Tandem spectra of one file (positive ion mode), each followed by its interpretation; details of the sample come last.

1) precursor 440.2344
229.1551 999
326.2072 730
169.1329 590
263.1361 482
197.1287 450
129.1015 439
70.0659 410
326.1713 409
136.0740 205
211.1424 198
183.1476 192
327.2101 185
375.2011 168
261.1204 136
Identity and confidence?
Formula: undetermined. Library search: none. Eluted at 229 s.

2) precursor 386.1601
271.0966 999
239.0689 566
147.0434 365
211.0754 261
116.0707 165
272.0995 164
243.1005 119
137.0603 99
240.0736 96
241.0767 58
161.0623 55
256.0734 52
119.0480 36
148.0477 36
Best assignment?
C21H24NO6+; most likely C21H23NO6 as [M+H]+. No structure assigned. (p = 0.78). Eluted at 231 s.
Possible structures for C21H23NO6 [M+H]+ (probability): COc1ccc(C(c2ccc3c(c2)OCO3)N2CCCC2C(=O)O)cc1OC, p=9% | COc1cccc(C(c2ccc3c(c2)OCO3)N2CCCC2C(=O)O)c1OC, p=4% | none of these, p=87%
Fragment ions: 116.0707 C5H10NO2+ | 137.0603 C8H9O2+ | 147.0434 C9H7O2+ | 211.0754 C14H11O2+ | 239.0689 C15H11O3+ | 243.1005 C15H15O3+ | 271.0966 C16H15O4+

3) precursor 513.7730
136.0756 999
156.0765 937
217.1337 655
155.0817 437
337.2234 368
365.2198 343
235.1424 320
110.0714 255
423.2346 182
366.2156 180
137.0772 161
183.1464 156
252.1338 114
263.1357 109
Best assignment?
Fragments with one fitting formula: 136.0756 C8H10NO+. Commonly read as 136.0756 (tyrosine immonium), though other structures fit. Formula: undetermined. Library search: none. Eluted at 242 s.

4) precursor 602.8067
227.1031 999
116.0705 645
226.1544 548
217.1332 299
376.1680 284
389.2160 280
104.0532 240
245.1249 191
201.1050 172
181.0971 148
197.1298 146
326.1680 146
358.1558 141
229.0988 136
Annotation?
Fragments with one fitting formula: 116.0705 C5H10NO2+. Formula: undetermined. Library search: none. Eluted at 244 s.

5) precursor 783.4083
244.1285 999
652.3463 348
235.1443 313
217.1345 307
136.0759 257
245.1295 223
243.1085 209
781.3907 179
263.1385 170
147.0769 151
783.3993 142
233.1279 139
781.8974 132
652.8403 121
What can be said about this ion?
Fragments with one fitting formula: 136.0759 C8H10NO+. Commonly read as 136.0759 (tyrosine immonium), though other structures fit. Formula: undetermined. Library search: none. Eluted at 249 s.

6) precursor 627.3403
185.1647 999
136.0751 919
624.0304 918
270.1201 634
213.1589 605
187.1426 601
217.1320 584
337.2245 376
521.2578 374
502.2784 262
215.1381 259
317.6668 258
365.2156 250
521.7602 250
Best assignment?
Formula: undetermined. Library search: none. Eluted at 252 s.

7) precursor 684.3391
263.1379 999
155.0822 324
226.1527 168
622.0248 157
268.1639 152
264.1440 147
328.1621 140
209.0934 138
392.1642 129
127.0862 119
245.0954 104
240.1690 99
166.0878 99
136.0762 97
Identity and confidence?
Fragments with one fitting formula: 136.0762 C8H10NO+. Formula: undetermined. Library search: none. Eluted at 255 s.

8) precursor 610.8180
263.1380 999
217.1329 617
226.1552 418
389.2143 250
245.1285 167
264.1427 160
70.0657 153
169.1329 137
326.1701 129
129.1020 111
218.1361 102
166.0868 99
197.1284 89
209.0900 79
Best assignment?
Fragments with one fitting formula: 129.1020 C6H13N2O+, 70.0657 C4H8N+. Commonly read as 70.0657 (proline immonium), though other structures fit. Formula: undetermined. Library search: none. Eluted at 255 s.

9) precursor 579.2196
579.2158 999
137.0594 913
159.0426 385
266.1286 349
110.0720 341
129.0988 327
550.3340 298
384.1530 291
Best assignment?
C30H36NaO10+; most likely C15H18O5 as [2M+Na]+. No structure assigned. Another ion of the same compound would help confirm this. (p = 0.72). Eluted at 259 s.
Fragment ions: 137.0594 C8H9O2+ | 159.0426 C10H7O2+ | 266.1286 C18H18O2+• | 384.1530 C20H25NaO6+• | 579.2158 C30H36NaO10+ (precursor)

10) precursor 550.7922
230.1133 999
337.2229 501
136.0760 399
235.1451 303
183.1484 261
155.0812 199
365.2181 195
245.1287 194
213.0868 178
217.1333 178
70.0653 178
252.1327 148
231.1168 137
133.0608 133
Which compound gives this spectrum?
Fragments with one fitting formula: 155.0812 C7H11N2O2+, 136.0760 C8H10NO+, 70.0653 C4H8N+. Commonly read as 136.0760 (tyrosine immonium), 70.0653 (proline immonium), though other structures fit. Formula: undetermined. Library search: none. Eluted at 260 s.

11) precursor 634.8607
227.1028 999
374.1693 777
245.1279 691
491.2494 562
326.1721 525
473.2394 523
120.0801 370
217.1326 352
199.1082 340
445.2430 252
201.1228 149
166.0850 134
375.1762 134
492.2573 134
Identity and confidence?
Fragments with one fitting formula: 120.0801 C8H10N+. Commonly read as 120.0801 (phenylalanine immonium), though other structures fit. Formula: undetermined. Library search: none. Eluted at 260 s.

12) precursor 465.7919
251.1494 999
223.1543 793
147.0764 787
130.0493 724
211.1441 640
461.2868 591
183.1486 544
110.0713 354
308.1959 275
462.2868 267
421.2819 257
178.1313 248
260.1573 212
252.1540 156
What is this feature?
Fragments with one fitting formula: 130.0493 C5H8NO3+. Formula: undetermined. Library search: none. Eluted at 265 s.

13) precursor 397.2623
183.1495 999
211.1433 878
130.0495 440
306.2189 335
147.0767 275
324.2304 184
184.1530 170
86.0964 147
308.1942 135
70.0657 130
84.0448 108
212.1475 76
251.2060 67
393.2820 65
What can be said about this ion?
Fragments with one fitting formula: 130.0495 C5H8NO3+, 86.0964 C5H12N+, 84.0448 C4H6NO+, 70.0657 C4H8N+. Formula: undetermined. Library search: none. Eluted at 279 s.

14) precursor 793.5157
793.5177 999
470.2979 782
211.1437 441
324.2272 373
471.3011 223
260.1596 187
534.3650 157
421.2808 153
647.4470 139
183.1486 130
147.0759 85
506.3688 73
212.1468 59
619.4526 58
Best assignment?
Tentative composition C39H69N8O9+. (p = 0.59). Eluted at 280 s.
Fragment ions: 147.0759 C5H11N2O3+ | 183.1486 C10H19N2O+ | 211.1437 C11H19N2O2+ | 324.2272 C17H30N3O3+ | 793.5177 C39H69N8O9+ (precursor)

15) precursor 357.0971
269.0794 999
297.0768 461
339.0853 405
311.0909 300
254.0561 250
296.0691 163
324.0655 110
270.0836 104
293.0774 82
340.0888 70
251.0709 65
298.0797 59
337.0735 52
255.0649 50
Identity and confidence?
C19H17O7+; most likely C19H16O7 as [M+H]+. No structure assigned. (p = 0.76). Eluted at 284 s.
Fragment ions: 251.0709 C16H11O3+ | 254.0561 C15H10O4+• | 255.0649 C15H11O4+ | 269.0794 C16H13O4+ (C3H4O3 lost) | 311.0909 C18H15O5+ (CH2O2 lost) | 339.0853 C19H15O6+ (H2O lost)

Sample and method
Source given for the study: food metagenome
Mass spectrometer: maXis
Method: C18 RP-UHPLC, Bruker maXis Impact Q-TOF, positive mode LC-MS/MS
Extract: ethanol
Material: food and beverage
Title: Global Foodomics dataset 3500
